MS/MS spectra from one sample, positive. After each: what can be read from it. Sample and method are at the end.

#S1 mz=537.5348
111.118=3|152.081=3|251.221=3|254.248=3|279.286=3|280.267=22|
281.270=10|281.289=12|282.279=100 C18H36NO+|283.283=27|297.291=6 C18H37N2O+|299.309=15|
300.305=6|441.329=3
Assignment: Ion C34H69N2O2+, likely [M+H]+ of C34H68N2O2; structure open. A better scan would help confirm this. Estimated probability 0.75. RT 576 s.
Chance of each structure for C34H68N2O2 [M+H]+: N-[2-(hexadecanoylamino)ethyl]hexadecanamide, CCCCCCCCCCCCCCCC(=O)NCCNC(=O)CCCCCCCCCCCCCCC (0.36) | something else (0.64)

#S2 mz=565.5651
202.011=5|229.153=8|246.155=6|262.254=19|263.263=6|281.297=13|
282.280=100 C18H36NO+|283.278=12|299.312=15|309.335=8|310.311=81 C20H40NO+|311.316=13|
327.336=10 C20H43N2O+|563.381=12
Assignment: Likely N-[2-(hexadecanoylamino)ethyl]octadecanamide, CCCCCCCCCCCCCCCCCC(=O)NCCNC(=O)CCCCCCCCCCCCCCC or a close isomer (C36H72N2O2, [M+H]+). Likely class: Fatty Acyls. A better scan would help confirm this. Estimated probability 0.72. RT 564 s.
Chance of each structure for C36H72N2O2 [M+H]+: N-[2-(hexadecanoylamino)ethyl]octadecanamide, CCCCCCCCCCCCCCCCCC(=O)NCCNC(=O)CCCCCCCCCCCCCCC (0.72) | something else (0.28)

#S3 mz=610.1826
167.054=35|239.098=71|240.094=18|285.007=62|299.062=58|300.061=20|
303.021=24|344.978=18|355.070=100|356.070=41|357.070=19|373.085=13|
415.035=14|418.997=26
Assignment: Reads as siloxane background ion. A better scan would help confirm this. Estimated probability 0.93. RT 579 s.

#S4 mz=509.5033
225.231=12|226.216=66 C14H28NO+|253.258=10|254.248=100 C16H32NO+|255.252=19|271.280=8|
281.299=17|282.280=93 C18H36NO+|283.286=19|299.308=13|300.306=7|310.310=58 C20H40NO+|
311.320=8|327.338=11 C20H43N2O+
Assignment: [M+H]+ of C32H64N2O2; a weak lead is N-[2-(tetradecanoylamino)ethyl]hexadecanamide, CCCCCCCCCCCCCCCC(=O)NCCNC(=O)CCCCCCCCCCCCC or something close to it. Likely class: Fatty Acyls. Estimated probability 0.50. RT 554 s.
Chance of each structure for C32H64N2O2 [M+H]+: N-[2-(tetradecanoylamino)ethyl]hexadecanamide, CCCCCCCCCCCCCCCC(=O)NCCNC(=O)CCCCCCCCCCCCC (0.50) | something else (0.50)

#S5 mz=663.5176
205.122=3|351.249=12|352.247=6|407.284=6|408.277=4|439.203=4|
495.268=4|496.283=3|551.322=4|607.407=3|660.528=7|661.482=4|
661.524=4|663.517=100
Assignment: Ion formula probably C38H72NaO7+. A better scan would help confirm this. RT 548 s.

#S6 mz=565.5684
178.175=6|191.098=6|281.291=14|282.279=100 C18H36NO+|283.281=17|299.306=17 C18H39N2O+|
300.307=6|309.326=24 C20H41N2+|310.309=86 C20H40NO+|311.316=10|312.319=6|327.335=7|
520.046=5|563.335=5
Assignment: Likely N-[2-(hexadecanoylamino)ethyl]octadecanamide, CCCCCCCCCCCCCCCCCC(=O)NCCNC(=O)CCCCCCCCCCCCCCC or a close isomer (C36H72N2O2, [M+H]+). Likely class: Fatty Acyls. Estimated probability 0.73. RT 558 s.
Chance of each structure for C36H72N2O2 [M+H]+: N-[2-(hexadecanoylamino)ethyl]octadecanamide, CCCCCCCCCCCCCCCCCC(=O)NCCNC(=O)CCCCCCCCCCCCCCC (0.73) | something else (0.27)

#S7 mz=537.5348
281.296=15 C18H37N2+|282.279=100 C18H36NO+|283.283=18|284.286=2|299.307=17 C18H39N2O+|300.310=3
Assignment: [M+H]+ of C34H68N2O2; a weak lead is N-[2-(hexadecanoylamino)ethyl]hexadecanamide, CCCCCCCCCCCCCCCC(=O)NCCNC(=O)CCCCCCCCCCCCCCC or something close to it. Likely class: Fatty Acyls. Estimated probability 0.55. RT 587 s.
Chance of each structure for C34H68N2O2 [M+H]+: N-[2-(hexadecanoylamino)ethyl]hexadecanamide, CCCCCCCCCCCCCCCC(=O)NCCNC(=O)CCCCCCCCCCCCCCC (0.55) | something else (0.45)

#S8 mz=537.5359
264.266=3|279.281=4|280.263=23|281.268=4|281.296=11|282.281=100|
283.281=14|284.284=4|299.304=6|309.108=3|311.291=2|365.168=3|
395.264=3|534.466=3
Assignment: The ion is C34H69N2O2+. A better scan would help confirm this. RT 578 s.

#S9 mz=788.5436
148.004=17|149.999=2|184.074=100 C5H15NO4P+|185.078=6|486.267=31|487.273=7|
488.272=3|504.272=4|505.276=3|663.528=2|664.540=2|709.546=6|
710.530=2|770.535=3
Assignment: Ion formula probably C42H79NO10P+. This spectrum alone may not be enough to confirm it. Estimated probability 0.63. RT 508 s.

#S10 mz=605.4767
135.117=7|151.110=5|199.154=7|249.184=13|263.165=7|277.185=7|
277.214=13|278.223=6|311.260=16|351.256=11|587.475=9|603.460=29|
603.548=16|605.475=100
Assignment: Low-mass fragments fit 135.117 C10H15+. No formula scored well. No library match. RT 526 s.

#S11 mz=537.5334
153.158=3|175.020=5|232.995=3|254.248=5 C16H32NO+|264.262=4|281.299=19|
282.210=3|282.279=100 C18H36NO+|283.285=23|284.293=4|299.304=12 C18H39N2O+|309.118=9|
363.163=5|495.106=3
Assignment: [M+H]+ of C34H68N2O2; a weak lead is N-[2-(hexadecanoylamino)ethyl]hexadecanamide, CCCCCCCCCCCCCCCC(=O)NCCNC(=O)CCCCCCCCCCCCCCC or something close to it. Likely class: Fatty Acyls. A better scan would help confirm this. Estimated probability 0.64. RT 567 s.
Chance of each structure for C34H68N2O2 [M+H]+: N-[2-(hexadecanoylamino)ethyl]hexadecanamide, CCCCCCCCCCCCCCCC(=O)NCCNC(=O)CCCCCCCCCCCCCCC (0.64) | something else (0.36)

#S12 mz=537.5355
109.088=3|175.027=3|207.138=3|236.210=3|264.274=3|281.295=15 C18H37N2+|
282.280=100 C18H36NO+|283.281=25|284.288=5|299.308=11|300.308=3|309.109=3|
399.303=3
Assignment: [M+H]+ of C34H68N2O2; a weak lead is N-[2-(hexadecanoylamino)ethyl]hexadecanamide, CCCCCCCCCCCCCCCC(=O)NCCNC(=O)CCCCCCCCCCCCCCC or something close to it. Likely class: Fatty Acyls. A better scan would help confirm this. Estimated probability 0.68. RT 565 s.
Chance of each structure for C34H68N2O2 [M+H]+: N-[2-(hexadecanoylamino)ethyl]hexadecanamide, CCCCCCCCCCCCCCCC(=O)NCCNC(=O)CCCCCCCCCCCCCCC (0.68) | 2-hexyl-N-[2-(2-hexyldecanoylamino)ethyl]decanamide, CCCCCCCCC(CCCCCC)C(=O)NCCNC(=O)C(CCCCCC)CCCCCCCC (0.04) | something else (0.28)

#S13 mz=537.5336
111.081=2|254.243=4|280.262=4|281.297=13|282.280=100 C18H36NO+|283.284=20|
299.309=11|365.165=2|459.341=3|537.529=2 C34H69N2O2+ precursor
Assignment: [M+H]+ of C34H68N2O2; a weak lead is N-[2-(hexadecanoylamino)ethyl]hexadecanamide, CCCCCCCCCCCCCCCC(=O)NCCNC(=O)CCCCCCCCCCCCCCC or something close to it. A better scan would help confirm this. Estimated probability 0.63. RT 580 s.
Chance of each structure for C34H68N2O2 [M+H]+: N-[2-(hexadecanoylamino)ethyl]hexadecanamide, CCCCCCCCCCCCCCCC(=O)NCCNC(=O)CCCCCCCCCCCCCCC (0.63) | something else (0.37)

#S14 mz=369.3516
95.087=27|105.071=17 C8H9+|107.088=22|109.102=48 C8H13+|119.086=29 C9H11+|133.101=26 C10H13+|
135.116=31 C10H15+|147.117=100 C11H15+|149.134=24|159.118=17|161.134=58|175.149=28 C13H19+|
215.180=20 C16H23+|369.352=24 C27H45+ precursor
Assignment: Tentatively Cholesterol, CC(C)CCCC(C)C1CCC2C3CC=C4CC(O)CCC4(C)C3CCC12C (C27H46O, [M+H-H2O]+). Likely class: Steroids and steroid derivatives. Estimated probability 0.59. RT 550 s.
Chance of each structure for C27H46O [M+H-H2O]+: Cholesterol, CC(C)CCCC(C)C1CCC2C3CC=C4CC(O)CCC4(C)C3CCC12C (0.59) | something else (0.41)

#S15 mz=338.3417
95.086=79 C7H11+|97.065=43 C6H9O+|97.102=100 C7H13+|100.076=94 C5H10NO+|107.086=58 C8H11+|109.102=79 C8H13+|
114.092=63|121.102=83 C9H13+|125.096=53 C8H13O+|128.107=67 C7H14NO+|135.118=96 C10H15+|149.133=81 C11H17+|
321.318=46|338.342=80 C22H44NO+ precursor
Assignment: Ion C22H44NO+, likely [M+H]+ of C22H43NO; structure open. Likely class: Fatty Acyls. Estimated probability 0.97. RT 496 s.

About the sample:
Organism listed for the study: Chordata
Instrument: maXis
Material: feces (bile acid extract)
Health: no disease reported
Animal group: fish
Extract: methanol (100%)
Method: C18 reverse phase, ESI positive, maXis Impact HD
Title: TEST Bile Acids
Repository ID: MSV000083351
